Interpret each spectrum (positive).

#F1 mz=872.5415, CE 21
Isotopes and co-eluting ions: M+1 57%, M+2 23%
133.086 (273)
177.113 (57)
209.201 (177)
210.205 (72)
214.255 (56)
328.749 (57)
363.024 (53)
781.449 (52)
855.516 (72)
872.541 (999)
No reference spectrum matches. No confident formula. Mass differences fit NH3 to 855.516. Eluted at 1320 s.

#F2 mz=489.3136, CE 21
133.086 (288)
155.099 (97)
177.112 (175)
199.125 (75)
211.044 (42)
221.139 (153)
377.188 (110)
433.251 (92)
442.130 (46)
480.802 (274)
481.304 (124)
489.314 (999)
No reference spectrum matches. No confident formula. Mass differences fit C4H8 to 433.251. The spectrum may be mixed. Eluted at 1320 s.

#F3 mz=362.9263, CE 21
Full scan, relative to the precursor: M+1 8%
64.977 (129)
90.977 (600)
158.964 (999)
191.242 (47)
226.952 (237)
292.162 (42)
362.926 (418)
Probably not a sample metabolite as such: salt cluster ion, C5H5O10Na6+. Eluted at 1323 s.

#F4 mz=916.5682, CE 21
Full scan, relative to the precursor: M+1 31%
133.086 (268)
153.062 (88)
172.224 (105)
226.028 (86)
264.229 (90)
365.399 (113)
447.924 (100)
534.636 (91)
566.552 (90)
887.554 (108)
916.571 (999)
Best ion formula, uncertain: C40H86NO21+. This scan alone may not settle the call. Eluted at 1323 s.

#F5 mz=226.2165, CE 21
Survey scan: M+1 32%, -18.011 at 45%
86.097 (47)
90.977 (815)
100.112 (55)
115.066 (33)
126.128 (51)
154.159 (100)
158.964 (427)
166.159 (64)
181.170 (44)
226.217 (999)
The ion is C14H28NO+. This scan alone may not settle the call. Eluted at 1323 s.

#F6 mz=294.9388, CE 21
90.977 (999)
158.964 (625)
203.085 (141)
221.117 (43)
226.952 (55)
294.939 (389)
Reads as inorganic or metal-containing ion. Eluted at 1324 s.

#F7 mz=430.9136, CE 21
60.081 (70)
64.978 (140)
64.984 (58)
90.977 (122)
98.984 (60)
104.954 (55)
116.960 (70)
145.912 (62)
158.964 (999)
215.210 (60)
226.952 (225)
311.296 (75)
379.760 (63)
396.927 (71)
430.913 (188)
Reads as inorganic or metal-containing ion. The spectrum may be mixed. Eluted at 1324 s.

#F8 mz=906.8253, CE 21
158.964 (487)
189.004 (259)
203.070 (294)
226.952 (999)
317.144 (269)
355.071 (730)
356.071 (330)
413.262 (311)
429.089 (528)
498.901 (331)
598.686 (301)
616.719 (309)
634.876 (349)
Probably not a sample metabolite as such: salt cluster ion, C13H13O26Na14+. This scan alone may not settle the call. The spectrum may be mixed. Eluted at 1325 s.

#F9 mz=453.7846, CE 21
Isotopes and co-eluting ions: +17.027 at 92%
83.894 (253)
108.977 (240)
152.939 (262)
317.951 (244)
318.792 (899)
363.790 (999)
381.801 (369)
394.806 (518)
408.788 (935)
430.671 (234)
Reads as inorganic or metal-containing ion. Eluted at 1325 s.

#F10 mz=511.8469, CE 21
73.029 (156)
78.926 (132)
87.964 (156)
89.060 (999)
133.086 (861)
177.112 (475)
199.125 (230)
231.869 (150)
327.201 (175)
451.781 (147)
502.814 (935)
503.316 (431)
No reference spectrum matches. No confident formula. The spectrum may be mixed. Eluted at 1325 s.

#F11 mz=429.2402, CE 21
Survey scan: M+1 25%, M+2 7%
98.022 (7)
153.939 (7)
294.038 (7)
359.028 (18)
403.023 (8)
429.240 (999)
Reads as siloxane background ion. This scan alone may not settle the call. Eluted at 1326 s.

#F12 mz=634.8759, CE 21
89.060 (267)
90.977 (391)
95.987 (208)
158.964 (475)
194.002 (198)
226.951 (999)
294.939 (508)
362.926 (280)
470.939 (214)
Reads as inorganic or metal-containing ion. Eluted at 1326 s.

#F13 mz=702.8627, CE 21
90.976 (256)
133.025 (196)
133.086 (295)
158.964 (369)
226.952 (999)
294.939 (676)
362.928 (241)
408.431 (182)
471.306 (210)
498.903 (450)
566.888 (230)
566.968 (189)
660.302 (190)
Probably not a sample metabolite as such: salt cluster ion, C10H10O20Na11+. Eluted at 1326 s.

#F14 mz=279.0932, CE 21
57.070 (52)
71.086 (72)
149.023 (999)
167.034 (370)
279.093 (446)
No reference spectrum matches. No confident formula. The spectrum may be mixed. Eluted at 1326 s.

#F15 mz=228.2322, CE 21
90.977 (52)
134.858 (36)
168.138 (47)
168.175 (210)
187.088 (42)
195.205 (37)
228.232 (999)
Best ion formula, uncertain: C14H30NO+. Eluted at 1326 s.

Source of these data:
Organism: Homo sapiens; human cytomegalovirus
Acquired on: Thermo Orbitrap Exploris 240
Study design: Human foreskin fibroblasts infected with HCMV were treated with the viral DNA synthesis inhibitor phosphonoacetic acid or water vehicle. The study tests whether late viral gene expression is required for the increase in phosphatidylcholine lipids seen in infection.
Time: 72 hours post infection
Treatment: HCMV infection with vehicle (water)
Method: positive mode, reversed phase C18
Material: cultured primary fibroblast cells
Strain: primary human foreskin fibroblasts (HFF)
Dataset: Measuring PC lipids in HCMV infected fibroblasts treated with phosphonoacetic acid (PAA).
